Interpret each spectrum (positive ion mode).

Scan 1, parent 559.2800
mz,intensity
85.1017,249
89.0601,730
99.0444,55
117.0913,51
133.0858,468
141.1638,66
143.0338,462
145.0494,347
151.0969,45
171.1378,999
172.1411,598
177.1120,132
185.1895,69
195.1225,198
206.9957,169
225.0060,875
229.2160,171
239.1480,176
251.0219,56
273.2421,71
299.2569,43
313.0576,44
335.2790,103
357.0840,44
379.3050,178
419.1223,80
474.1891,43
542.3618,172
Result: By mass alone: 141.1638 C10H21+, 117.0913 C6H13O2+, 99.0444 C5H7O2+, 89.0601 C4H9O2+, 85.1017 C6H13+. No confident formula. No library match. tR 349 s.

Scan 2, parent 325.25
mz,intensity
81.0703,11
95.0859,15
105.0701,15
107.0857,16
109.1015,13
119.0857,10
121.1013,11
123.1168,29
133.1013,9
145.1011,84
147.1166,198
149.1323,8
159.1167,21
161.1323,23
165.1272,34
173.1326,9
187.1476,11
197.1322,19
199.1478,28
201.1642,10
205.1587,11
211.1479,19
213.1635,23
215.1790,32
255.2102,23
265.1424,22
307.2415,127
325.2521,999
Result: By mass alone: 161.1323 C12H17+, 159.1167 C12H15+, 147.1166 C11H15+, 145.1011 C11H13+, 123.1168 C9H15+, 121.1013 C9H13+, 119.0857 C9H11+, 109.1015 C8H13+, 107.0857 C8H11+, 105.0701 C8H9+, 95.0859 C7H11+, 81.0703 C6H9+. No confident formula. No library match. tR 350 s.

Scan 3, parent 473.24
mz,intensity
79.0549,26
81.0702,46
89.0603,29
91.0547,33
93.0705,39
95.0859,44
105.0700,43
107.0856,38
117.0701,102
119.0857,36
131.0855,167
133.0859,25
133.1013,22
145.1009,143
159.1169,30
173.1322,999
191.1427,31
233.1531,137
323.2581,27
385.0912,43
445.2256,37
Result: By mass alone: 173.1322 C13H17+, 145.1009 C11H13+, 131.0855 C10H11+, 117.0701 C9H9+. No confident formula. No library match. tR 350 s.

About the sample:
Species: Homo sapiens
MS platform: Q Exactive
Study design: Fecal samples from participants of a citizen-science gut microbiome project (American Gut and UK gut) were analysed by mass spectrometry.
Run details: method: Q Exactive; material: feces
Study: AMG SeedGrant
